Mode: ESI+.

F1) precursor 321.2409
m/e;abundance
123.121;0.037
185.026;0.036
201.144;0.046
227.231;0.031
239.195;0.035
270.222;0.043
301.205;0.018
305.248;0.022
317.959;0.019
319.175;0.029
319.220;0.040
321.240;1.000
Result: Ion formula C20H33O3+; adduct and structure open. A better scan would help confirm this. RT 406 s.

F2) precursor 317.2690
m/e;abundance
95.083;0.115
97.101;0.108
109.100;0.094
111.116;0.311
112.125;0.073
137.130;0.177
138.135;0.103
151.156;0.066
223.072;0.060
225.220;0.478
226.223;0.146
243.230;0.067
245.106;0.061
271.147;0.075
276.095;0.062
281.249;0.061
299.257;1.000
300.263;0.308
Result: Likely the lipid MG 15:0 (C18H36O4, [M+H]+). Confidence 0.77. RT 407 s.
Fragment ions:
  m/z 299.257 C18H35O3+ loss of H2O
  m/z 281.249 C18H33O2+ loss of 2 H2O
  m/z 243.230 C15H31O2+ loss of C3H6O2
  m/z 225.220 C15H29O+ loss of C3H8O3
  m/z 111.116 C8H15+
  m/z 97.101 C7H13+

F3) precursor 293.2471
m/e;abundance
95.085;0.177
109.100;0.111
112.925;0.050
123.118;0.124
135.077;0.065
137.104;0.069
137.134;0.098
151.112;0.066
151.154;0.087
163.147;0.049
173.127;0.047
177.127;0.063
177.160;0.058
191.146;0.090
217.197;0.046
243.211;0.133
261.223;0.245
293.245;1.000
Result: Ion formula C19H33O2+; adduct and structure open. RT 408 s.

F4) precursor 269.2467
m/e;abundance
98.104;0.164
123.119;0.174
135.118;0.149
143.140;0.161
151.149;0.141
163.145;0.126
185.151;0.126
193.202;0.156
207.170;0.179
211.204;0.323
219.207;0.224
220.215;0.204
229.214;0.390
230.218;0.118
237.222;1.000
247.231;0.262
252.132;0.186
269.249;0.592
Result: Ion C17H33O2+, likely [M+H]+ of C17H32O2; structure open. RT 408 s.

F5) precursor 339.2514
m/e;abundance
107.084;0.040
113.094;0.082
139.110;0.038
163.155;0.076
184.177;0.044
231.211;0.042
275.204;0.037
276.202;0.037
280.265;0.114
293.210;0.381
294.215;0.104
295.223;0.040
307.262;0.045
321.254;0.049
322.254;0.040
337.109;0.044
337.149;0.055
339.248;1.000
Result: Precursor loses C2H6O to 293.210. By mass alone: 163.155 C6H19N4O+. RT 408 s.

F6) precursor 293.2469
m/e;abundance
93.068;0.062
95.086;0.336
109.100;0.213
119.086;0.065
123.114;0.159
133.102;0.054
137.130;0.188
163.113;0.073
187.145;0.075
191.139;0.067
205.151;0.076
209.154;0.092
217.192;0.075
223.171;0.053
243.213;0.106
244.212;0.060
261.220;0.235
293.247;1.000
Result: Ion formula C19H33O2+; adduct and structure open. RT 409 s.

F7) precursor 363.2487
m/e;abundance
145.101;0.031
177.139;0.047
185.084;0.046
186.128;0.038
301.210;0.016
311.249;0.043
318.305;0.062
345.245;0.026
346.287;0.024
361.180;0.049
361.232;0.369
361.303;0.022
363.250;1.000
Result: Best ion formula, uncertain: C20H36NaO4+. Another ion of the same compound would help confirm this. RT 409 s.

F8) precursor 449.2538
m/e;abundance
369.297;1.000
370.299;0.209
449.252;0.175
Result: [M+Na]+ of C20H42O7S; probably 2-[2-(2-tetradecoxyethoxy)ethoxy]ethyl hydrogen sulfate, CCCCCCCCCCCCCCOCCOCCOCCOS(=O)(=O)O or a near isomer. Likely class: Organic sulfuric acids and derivatives. Confidence 0.78. RT 410 s.
Structure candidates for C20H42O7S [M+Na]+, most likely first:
  0.78 2-[2-(2-tetradecoxyethoxy)ethoxy]ethyl hydrogen sulfate, CCCCCCCCCCCCCCOCCOCCOCCOS(=O)(=O)O
  0.22 not listed
Fragment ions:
  m/z 449.252 precursor
  m/z 369.297 C20H42NaO4+ loss of SO3

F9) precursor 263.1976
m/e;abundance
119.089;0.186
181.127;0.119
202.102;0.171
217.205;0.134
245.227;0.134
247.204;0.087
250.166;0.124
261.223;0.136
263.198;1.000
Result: Best ion formula, uncertain: C15H28NaO2+. A better scan would help confirm this. RT 411 s.

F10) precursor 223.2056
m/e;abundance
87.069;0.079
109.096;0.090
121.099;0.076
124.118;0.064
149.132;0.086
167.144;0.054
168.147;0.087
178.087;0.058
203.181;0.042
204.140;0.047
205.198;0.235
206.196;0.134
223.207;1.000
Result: Ion C15H27O+, likely [M+H]+ of C15H26O; structure open. RT 412 s.

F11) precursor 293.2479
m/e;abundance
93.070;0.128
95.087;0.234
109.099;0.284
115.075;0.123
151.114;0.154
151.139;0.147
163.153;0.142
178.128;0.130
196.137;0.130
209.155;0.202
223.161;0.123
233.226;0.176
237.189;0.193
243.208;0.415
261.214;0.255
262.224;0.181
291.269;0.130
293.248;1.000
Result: Ion formula C19H33O2+; adduct and structure open. Much of the strong signal is not assigned to this ion. RT 412 s.

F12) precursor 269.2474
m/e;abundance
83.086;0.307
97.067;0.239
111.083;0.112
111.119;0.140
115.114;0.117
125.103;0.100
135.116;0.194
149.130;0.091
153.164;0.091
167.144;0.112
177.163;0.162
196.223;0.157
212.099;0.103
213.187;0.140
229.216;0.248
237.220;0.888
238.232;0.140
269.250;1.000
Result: Ion C17H33O2+, likely [M+H]+ of C17H32O2; structure open. Confidence 0.78. RT 412 s.
Fragment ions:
  m/z 269.250 precursor
  m/z 237.220 C16H29O+ loss of CH4O
  m/z 229.216 C14H29O2+ loss of C3H4
  m/z 167.144 C11H19O+
  m/z 153.164 C11H21+
  m/z 135.116 C10H15+
  m/z 83.086 C6H11+

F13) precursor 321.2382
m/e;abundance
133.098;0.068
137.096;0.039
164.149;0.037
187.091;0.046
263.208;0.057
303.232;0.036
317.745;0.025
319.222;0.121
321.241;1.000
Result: Best ion formula, uncertain: C18H34NaO3+. Another ion of the same compound would help confirm this. RT 412 s.

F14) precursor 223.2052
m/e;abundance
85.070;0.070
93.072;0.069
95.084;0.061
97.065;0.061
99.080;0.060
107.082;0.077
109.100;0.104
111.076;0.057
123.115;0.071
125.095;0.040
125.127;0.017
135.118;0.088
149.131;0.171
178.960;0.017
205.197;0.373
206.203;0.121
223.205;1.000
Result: Ion formula C15H27O+; adduct and structure open. A better scan would help confirm this. RT 413 s.

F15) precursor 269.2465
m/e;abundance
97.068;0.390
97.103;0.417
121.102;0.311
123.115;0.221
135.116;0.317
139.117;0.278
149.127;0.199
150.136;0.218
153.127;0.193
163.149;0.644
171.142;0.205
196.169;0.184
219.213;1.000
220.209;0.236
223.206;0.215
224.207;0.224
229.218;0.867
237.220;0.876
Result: Precursor loses CH4O to 237.220, C2H6O to 223.206. RT 413 s.

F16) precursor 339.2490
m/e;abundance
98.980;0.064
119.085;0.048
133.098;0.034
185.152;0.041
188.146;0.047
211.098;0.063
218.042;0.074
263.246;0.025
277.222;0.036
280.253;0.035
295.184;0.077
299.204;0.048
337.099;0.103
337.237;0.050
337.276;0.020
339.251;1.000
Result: Best ion formula, uncertain: C18H36NaO4+. A better scan would help confirm this. RT 414 s.

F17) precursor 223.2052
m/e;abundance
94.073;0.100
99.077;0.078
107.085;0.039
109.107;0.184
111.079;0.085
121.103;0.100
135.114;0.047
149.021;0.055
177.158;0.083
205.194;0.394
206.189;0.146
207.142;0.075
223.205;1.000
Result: Ion C15H27O+, likely [M+H]+ of C15H26O; structure open. RT 415 s.

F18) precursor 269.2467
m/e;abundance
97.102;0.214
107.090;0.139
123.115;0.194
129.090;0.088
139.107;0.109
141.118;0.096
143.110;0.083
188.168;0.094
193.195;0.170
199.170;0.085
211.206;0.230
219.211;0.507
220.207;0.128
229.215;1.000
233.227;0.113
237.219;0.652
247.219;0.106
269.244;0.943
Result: Precursor loses CH4O to 237.219, 2 H2O to 233.227. Formula candidates: C17H33O2+ 0.72. The first would be C17H32O2 as [M+H]+. Under C17H33O2+: peaks explained: 237.219 C16H29O+, 233.227 C17H29+, 229.215 C14H29O2+, 219.211 C16H27+, 211.206 C14H27O+, 199.170 C12H23O2+, 193.195 C14H25+, 129.090 C7H13O2+, 97.102 C7H13+. RT 415 s.

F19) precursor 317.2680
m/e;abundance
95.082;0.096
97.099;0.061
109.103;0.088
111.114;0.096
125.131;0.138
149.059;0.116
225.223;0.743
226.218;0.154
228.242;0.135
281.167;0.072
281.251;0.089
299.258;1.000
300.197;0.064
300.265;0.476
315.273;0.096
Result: Likely the lipid MG 15:0 (C18H36O4, [M+H]+). Confidence 0.77. RT 415 s.
Fragment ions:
  m/z 299.258 C18H35O3+ loss of H2O
  m/z 225.223 C15H29O+ loss of C3H8O3
  m/z 125.131 C9H17+

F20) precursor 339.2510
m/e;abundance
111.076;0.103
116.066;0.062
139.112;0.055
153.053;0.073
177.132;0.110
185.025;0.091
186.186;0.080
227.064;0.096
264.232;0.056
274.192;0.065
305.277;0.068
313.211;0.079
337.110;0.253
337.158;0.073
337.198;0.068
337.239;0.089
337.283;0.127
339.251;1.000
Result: Best ion formula, uncertain: C20H35O4+. A better scan would help confirm this. RT 415 s.

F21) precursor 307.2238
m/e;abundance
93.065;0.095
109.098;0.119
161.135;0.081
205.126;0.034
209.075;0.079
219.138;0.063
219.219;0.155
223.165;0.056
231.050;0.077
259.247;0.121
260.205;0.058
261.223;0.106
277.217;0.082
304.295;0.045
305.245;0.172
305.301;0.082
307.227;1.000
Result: Best ion formula, uncertain: C19H31O3+. A better scan would help confirm this. RT 415 s.

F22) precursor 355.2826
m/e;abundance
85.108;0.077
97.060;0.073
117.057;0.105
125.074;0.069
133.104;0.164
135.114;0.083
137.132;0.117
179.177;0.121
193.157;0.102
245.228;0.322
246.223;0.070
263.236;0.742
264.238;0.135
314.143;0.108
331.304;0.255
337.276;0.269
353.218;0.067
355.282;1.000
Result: Likely the lipid MG 18:2 (C21H38O4, [M+H]+). RT 416 s.

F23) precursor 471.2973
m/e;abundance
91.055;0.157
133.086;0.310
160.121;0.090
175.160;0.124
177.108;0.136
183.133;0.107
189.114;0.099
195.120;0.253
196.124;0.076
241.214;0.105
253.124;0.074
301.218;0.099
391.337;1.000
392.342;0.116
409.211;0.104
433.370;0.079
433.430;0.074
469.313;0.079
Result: Ion formula C22H47O8S+; adduct and structure open. A better scan would help confirm this. Much of the strong signal is not assigned to this ion. RT 417 s.

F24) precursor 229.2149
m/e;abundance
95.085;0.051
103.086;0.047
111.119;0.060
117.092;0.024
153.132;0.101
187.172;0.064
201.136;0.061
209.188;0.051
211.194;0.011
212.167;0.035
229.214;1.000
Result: Ion formula C14H29O2+; adduct and structure open. A better scan would help confirm this. RT 417 s.

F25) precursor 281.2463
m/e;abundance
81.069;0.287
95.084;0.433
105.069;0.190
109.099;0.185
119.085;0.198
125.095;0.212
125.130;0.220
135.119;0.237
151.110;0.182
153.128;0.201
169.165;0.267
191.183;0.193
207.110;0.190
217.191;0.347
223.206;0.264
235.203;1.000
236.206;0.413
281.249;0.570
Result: Likely the lipid FA 16:2 ethyl ester (C18H32O2, [M+H]+). RT 417 s.

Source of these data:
Source: Homo sapiens
MS platform: maXis
Preparation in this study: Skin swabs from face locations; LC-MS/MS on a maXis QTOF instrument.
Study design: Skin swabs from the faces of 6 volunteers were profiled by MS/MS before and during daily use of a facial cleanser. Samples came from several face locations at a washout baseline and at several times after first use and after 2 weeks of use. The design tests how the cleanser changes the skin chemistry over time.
Run details: material: facial skin swab; time: day 14, 0 hours after use; treatment: Colgate facial cleanser
Dataset: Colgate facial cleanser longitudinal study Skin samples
